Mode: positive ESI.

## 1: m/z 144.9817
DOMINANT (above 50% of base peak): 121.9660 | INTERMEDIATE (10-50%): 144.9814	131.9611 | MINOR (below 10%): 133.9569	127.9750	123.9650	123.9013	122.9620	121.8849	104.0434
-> Reads as inorganic or metal-containing ion. Confidence 0.80. Retention 510 s.

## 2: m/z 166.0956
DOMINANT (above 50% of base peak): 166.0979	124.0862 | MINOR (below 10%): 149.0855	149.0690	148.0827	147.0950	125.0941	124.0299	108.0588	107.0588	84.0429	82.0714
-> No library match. Formula candidates: C6H13N3NaO+ (54% of fragment height). Retention 511 s.

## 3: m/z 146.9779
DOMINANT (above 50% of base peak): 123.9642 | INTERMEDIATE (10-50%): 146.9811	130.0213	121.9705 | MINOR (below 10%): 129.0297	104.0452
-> Reads as inorganic or metal-containing ion. Confidence 0.80. Retention 508 s.

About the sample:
Source: Homo sapiens
Acquired on: impact
Time: day 24
Clinical group: healthy
Extract: ethanol-water (9:1)
Material: feces
Method: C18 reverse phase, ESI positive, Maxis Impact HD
Study: Malawi Legume Study
Accession: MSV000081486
